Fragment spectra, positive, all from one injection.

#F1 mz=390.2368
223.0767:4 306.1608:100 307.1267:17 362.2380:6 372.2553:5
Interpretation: Tentative formulas, best first: C21H32N3O4+ (score 0.11, explains 51%). Observed at 517 s.

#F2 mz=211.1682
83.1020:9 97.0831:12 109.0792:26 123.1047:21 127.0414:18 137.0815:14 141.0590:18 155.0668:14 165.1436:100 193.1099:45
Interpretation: Composition C13H23O2+; not identified further. This scan alone may not settle the call. Some main peaks are unassigned, so the spectrum may be mixed. Observed at 477 s.

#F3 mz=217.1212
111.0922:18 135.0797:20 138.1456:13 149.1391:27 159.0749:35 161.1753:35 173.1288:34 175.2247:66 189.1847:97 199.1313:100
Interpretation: Composition C14H17O2+; not identified further. This scan alone may not settle the call. Some main peaks are unassigned, so the spectrum may be mixed. Observed at 446 s.

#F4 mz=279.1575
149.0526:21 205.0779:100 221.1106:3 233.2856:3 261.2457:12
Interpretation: Composition C16H23O4+; not identified further. This scan alone may not settle the call. Some main peaks are unassigned, so the spectrum may be mixed. Observed at 475 s.

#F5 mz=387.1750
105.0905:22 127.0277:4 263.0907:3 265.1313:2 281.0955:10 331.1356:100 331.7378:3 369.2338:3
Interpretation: Tentative formulas, best first: C17H27N2O8+ (score 0.09, explains 76%). Fragments with one fitting formula: 105.0905 C5H13O2+. Observed at 481 s.

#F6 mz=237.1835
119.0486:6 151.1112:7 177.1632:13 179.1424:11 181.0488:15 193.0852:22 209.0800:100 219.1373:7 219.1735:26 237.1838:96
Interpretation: C15H25O2+; most likely C15H24O2 as [M+H]+. No structure assigned. Observed at 457 s.

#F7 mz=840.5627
121.0641:28[C8H9O+] 131.0697:10[C6H11O3+] 133.0853:100[C6H13O3+] 147.0798:27[C10H11O+] 149.0954:11[C10H13O+] 165.0902:24[C10H13O2+] 177.1114:22[C8H17O4+] 233.1889:94[C16H25O+] 259.2046:9[C18H27O+] 277.2149:100[C18H29O2+]
Interpretation: C42H82NO15+; most likely C42H78O15 as [M+NH4]+. No structure assigned. Confidence 0.90. Observed at 496 s.
Possible structures for C42H78O15 [M+NH4]+ (probability): Triton X-100.14, CC(C)(C)CC(C)(C)c1ccc(OCCOCCOCCOCCOCCOCCOCCOCCOCCOCCOCCOCCOCCOCCO)cc1 (45%) | CCCCCCCCc1ccc(OCCOCCOCCOCCOCCOCCOCCOCCOCCOCCOCCOCCOCCOCCO)cc1 (15%) | something else (40%)

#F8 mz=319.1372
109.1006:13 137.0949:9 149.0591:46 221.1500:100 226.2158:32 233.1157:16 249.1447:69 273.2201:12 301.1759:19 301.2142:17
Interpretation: Best ion formula, uncertain: C14H23O8+. This scan alone may not settle the call. Observed at 425 s.

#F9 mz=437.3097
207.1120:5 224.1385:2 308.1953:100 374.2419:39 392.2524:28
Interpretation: Tentative formulas, best first: C23H41N4O4+ (score 0.70, explains 100%). The first would be C23H40N4O4 as [M+H]+. Assuming C23H41N4O4+: fragments: 392.2524 C21H34N3O4+, 374.2419 C21H32N3O3+, 308.1953 C16H26N3O3+, 207.1120 C11H15N2O2+. Neutral losses: C2H7N to 392.2524. Observed at 513 s.

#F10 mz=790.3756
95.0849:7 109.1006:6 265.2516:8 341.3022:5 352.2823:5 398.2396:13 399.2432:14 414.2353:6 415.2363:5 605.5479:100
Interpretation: Fragments with one fitting formula: 109.1006 C8H13+, 95.0849 C7H11+. Observed at 433 s.

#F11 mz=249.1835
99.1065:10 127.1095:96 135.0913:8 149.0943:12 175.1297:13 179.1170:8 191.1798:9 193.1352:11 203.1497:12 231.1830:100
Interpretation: Composition C16H25O2+; not identified further. This scan alone may not settle the call. Some main peaks are unassigned, so the spectrum may be mixed. Observed at 453 s.

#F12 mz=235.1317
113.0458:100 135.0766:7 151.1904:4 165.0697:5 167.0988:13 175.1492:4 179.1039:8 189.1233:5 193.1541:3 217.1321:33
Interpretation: Composition C14H19O3+; not identified further. This scan alone may not settle the call. Some main peaks are unassigned, so the spectrum may be mixed. Observed at 445 s.

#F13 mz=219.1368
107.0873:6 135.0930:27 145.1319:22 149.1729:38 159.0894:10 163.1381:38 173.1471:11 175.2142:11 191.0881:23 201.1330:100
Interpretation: Composition C14H19O2+; not identified further. This scan alone may not settle the call. Some main peaks are unassigned, so the spectrum may be mixed. Observed at 519 s.

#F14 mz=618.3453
111.0435:18[C6H7O2+] 129.0541:24[C6H9O3+] 183.1009:26[C10H15O3+] 201.1115:100[C10H17O4+] 255.1583:16[C14H23O4+] 311.1480:8[C16H23O6+] 329.1582:21[C16H25O7+] 383.2052:10[C20H31O7+] 401.2156:46[C20H33O8+] 601.3195:13[C30H49O12+ (NH3 lost)]
Interpretation: [M+NH4]+ of C30H48O12, probably (AA-BD)3 cyclic, O=C1CCCCC(=O)OCCCCOC(=O)CCCCC(=O)OCCCCOC(=O)CCCCC(=O)OCCCCO1. Class: Carboxylic acids and derivatives. Confidence 0.82. Observed at 515 s.
Possible structures for C30H48O12 [M+NH4]+ (probability): (AA-BD)3 cyclic, O=C1CCCCC(=O)OCCCCOC(=O)CCCCC(=O)OCCCCOC(=O)CCCCC(=O)OCCCCO1 (82%) | something else (18%)

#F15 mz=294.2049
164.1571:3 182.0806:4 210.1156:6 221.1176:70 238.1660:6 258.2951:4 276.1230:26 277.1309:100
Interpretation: Best ion formula, uncertain: C17H28NO3+. Observed at 429 s.

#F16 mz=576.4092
121.0642:31[C8H9O+] 133.0853:100[C6H13O3+] 147.0799:15[C10H11O+] 165.0904:42[C10H13O2+] 177.1114:27[C8H17O4+] 209.1164:17[C12H17O3+] 233.1890:55[C16H25O+] 277.2151:96[C18H29O2+] 321.2413:8 447.2572:9[C22H39O9+ (C8H19N lost)]
Interpretation: [M+NH4]+ of C30H54O9; best candidate, uncertain: Anapoe-X-114, CC(C)(C)CC(C)(C)c1ccc(OCCOCCOCCOCCOCCOCCOCCOCCO)cc1. Class: Benzene and substituted derivatives. Confidence 0.61. Observed at 518 s.
Possible structures for C30H54O9 [M+NH4]+ (probability): Anapoe-X-114, CC(C)(C)CC(C)(C)c1ccc(OCCOCCOCCOCCOCCOCCOCCOCCO)cc1 (61%) | something else (39%)

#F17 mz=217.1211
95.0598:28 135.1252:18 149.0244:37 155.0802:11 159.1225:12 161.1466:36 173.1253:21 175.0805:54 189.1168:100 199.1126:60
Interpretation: Composition C14H17O2+; not identified further. This scan alone may not settle the call. Some main peaks are unassigned, so the spectrum may be mixed. Observed at 510 s.

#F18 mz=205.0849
107.0485:14[C7H7O+ (C5H6O2 lost)] 135.0799:43[C9H11O+ (C3H2O2 lost)] 149.0592:24[C9H9O2+ (C3H4O lost)] 149.0955:27[C10H13O+ (C2O2 lost)] 159.0797:17[C11H11O+ (CH2O2 lost)] 163.1113:15 177.0904:65[C11H13O2+ (CO lost)] 177.1267:100 187.1111:20 205.0857:47[C12H13O3+ (precursor)]
Interpretation: Best ion formula, uncertain: C12H13O3+. Confidence 0.71. Observed at 478 s.

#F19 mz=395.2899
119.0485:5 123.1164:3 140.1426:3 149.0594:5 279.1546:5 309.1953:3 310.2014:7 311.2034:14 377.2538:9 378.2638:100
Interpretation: Tentative formulas, best first: C22H39N2O4+ (score 0.67, explains 68%). Assuming C22H39N2O4+: peaks explained: 378.2638 C22H36NO4+, 310.2014 C17H28NO4+, 149.0594 C9H9O2+, 119.0485 C8H7O+. Neutral losses: NH3 to 378.2638. Observed at 476 s.

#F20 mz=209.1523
100.1115:1 126.0542:2 135.0798:3[C9H11O+ (C4H10O lost)] 135.1163:1[C10H15+ (C3H6O2 lost)] 153.0903:2[C9H13O2+ (C4H8 lost)] 163.1473:1[C12H19+ (CH2O2 lost)] 167.1062:1[C10H15O2+ (C3H6 lost)] 182.1897:1 191.1422:2[C13H19O+ (H2O lost)] 209.1528:100[C13H21O2+ (precursor)]
Interpretation: C13H21O2+; most likely C13H20O2 as [M+H]+. No structure assigned. Confidence 0.86. Observed at 514 s.

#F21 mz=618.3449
101.0591:7[C5H9O2+] 111.0435:27[C6H7O2+] 129.0540:32[C6H9O3+] 183.1008:32[C10H15O3+] 201.1114:100[C10H17O4+] 255.1581:18[C14H23O4+] 311.1478:6[C16H23O6+] 329.1580:13[C16H25O7+] 383.2047:6[C20H31O7+] 401.2154:24[C20H33O8+]
Interpretation: [M+NH4]+ of C30H48O12, probably (AA-BD)3 cyclic, O=C1CCCCC(=O)OCCCCOC(=O)CCCCC(=O)OCCCCOC(=O)CCCCC(=O)OCCCCO1. Confidence 0.82. Observed at 452 s.
Possible structures for C30H48O12 [M+NH4]+ (probability): (AA-BD)3 cyclic, O=C1CCCCC(=O)OCCCCOC(=O)CCCCC(=O)OCCCCOC(=O)CCCCC(=O)OCCCCO1 (82%) | something else (18%)

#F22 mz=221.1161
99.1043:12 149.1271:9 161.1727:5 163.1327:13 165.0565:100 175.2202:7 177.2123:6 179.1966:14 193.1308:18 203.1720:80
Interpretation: Composition C13H17O3+; not identified further. This scan alone may not settle the call. Some main peaks are unassigned, so the spectrum may be mixed. Observed at 432 s.

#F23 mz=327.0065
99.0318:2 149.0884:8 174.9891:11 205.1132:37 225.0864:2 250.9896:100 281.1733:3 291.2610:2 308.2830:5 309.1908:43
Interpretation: Composition C9H19Cl3O4P+; not identified further. This scan alone may not settle the call. Observed at 495 s.

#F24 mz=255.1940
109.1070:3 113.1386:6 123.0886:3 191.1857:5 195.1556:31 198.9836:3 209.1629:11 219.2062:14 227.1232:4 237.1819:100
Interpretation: Best ion formula, uncertain: C15H27O3+. Observed at 425 s.

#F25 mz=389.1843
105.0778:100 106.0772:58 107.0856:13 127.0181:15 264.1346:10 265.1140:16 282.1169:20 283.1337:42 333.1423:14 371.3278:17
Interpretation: Fragments with one fitting formula: 107.0856 C8H11+. Observed at 452 s.

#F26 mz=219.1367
135.0799:5[C9H11O+ (C5H8O lost)] 136.0388:2 149.0592:21[C9H9O2+ (C5H10 lost)] 173.0954:7[C12H13O+ (C2H6O lost)] 191.0695:5 191.1062:4[C12H15O2+ (C2H4 lost)] 192.1012:10 201.1266:8[C14H17O+ (H2O lost)] 210.1119:2 219.1367:100[C14H19O2+ (precursor)]
Interpretation: C14H19O2+; most likely C14H18O2 as [M+H]+. No structure assigned. Confidence 0.87. Observed at 453 s.

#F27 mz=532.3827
121.0642:33[C8H9O+] 133.0853:100 147.0798:14[C10H11O+] 165.0903:51[C10H13O2+] 177.1113:30 209.1164:26[C12H17O3+] 233.1890:46[C16H25O+] 277.2151:90[C18H29O2+] 403.2307:34[C20H35O8+ (C8H19N lost)] 515.3555:13[C28H51O8+ (NH3 lost)]
Interpretation: [M+NH4]+ of C28H50O8, probably CC(C)(C)CC(C)(C)c1ccc(OCCOCCOCCOCCOCCOCCOCCO)cc1. Class: Benzene and substituted derivatives. Confidence 0.74. Observed at 522 s.
Possible structures for C28H50O8 [M+NH4]+ (probability): CC(C)(C)CC(C)(C)c1ccc(OCCOCCOCCOCCOCCOCCOCCO)cc1 (74%) | something else (26%)

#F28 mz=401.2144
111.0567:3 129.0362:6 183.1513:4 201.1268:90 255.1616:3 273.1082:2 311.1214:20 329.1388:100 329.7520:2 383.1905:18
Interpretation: Composition C20H33O8+; not identified further. This scan alone may not settle the call. Some main peaks are unassigned, so the spectrum may be mixed. Observed at 451 s.

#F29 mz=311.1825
109.1006:8[C8H13+] 123.1163:6[C9H15+ (C8H12O5 lost)] 139.0750:5[C8H11O2+ (C9H16O3 lost)] 149.0590:5[C9H9O2+ (C8H18O3 lost)] 149.1319:5[C11H17+ (C6H10O5 lost)] 151.1476:6[C11H19+ (C6H8O5 lost)] 189.0902:7 195.1371:100[C12H19O2+ (C5H8O3 lost)] 283.1681:10 293.2461:6
Interpretation: Best ion formula, uncertain: C17H27O5+. This spectrum alone may not be enough to confirm it. Confidence 0.75. Observed at 497 s.

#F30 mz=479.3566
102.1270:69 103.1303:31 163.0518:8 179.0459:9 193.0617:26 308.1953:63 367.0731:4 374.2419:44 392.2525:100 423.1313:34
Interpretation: Tentative formulas, best first: C26H47N4O4+ (score 0.22, explains 60%). Fragments with one fitting formula: 102.1270 C6H16N+. Observed at 512 s.

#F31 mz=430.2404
115.0383:3 123.1163:17[C9H15+] 159.0645:5[C7H11O4+] 176.0911:6[C7H14NO4+] 216.1222:100[C10H18NO4+] 242.1378:4[C12H20NO4+ (C9H16O4 lost)] 298.1999:2 430.2419:32[C21H36NO8+ (precursor)]
Interpretation: [M+H]+ of C21H35NO8, probably COC(=O)CCC(=O)OCCN1C(C)(C)CC(OC(=O)CCC(=O)OC)CC1(C)C. Confidence 0.76. Observed at 513 s.
Possible structures for C21H35NO8 [M+H]+ (probability): COC(=O)CCC(=O)OCCN1C(C)(C)CC(OC(=O)CCC(=O)OC)CC1(C)C (76%) | something else (24%)

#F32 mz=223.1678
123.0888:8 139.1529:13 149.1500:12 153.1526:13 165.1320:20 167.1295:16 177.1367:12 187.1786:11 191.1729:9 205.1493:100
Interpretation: Composition C14H23O2+; not identified further. This scan alone may not settle the call. Some main peaks are unassigned, so the spectrum may be mixed. Observed at 502 s.

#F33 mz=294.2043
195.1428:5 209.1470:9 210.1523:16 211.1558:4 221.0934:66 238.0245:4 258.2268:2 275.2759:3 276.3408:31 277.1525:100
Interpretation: Best ion formula, uncertain: C17H28NO3+. Observed at 490 s.

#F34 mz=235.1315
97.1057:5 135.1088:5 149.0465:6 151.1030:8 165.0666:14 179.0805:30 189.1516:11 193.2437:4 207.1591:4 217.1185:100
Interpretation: C14H19O3+; most likely C14H18O3 as [M+H]+. No structure assigned. Observed at 509 s.

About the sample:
Organism: Homo sapiens
MS platform: LTQ Orbitrap Velos
Study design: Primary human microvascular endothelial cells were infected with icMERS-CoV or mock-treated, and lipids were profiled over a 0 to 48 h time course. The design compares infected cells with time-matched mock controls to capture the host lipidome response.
Run details: material: primary human microvascular endothelial cells; time: 48 h; method: lipidomics, positive mode, HSS T3 column, LTQ Orbitrap Velos; treatment: icMERS-CoV infection; extract: MPLEx chloroform phase (lipids)
Study: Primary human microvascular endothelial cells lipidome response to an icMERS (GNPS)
Keywords: omics, lipidomics, MERS-CoV
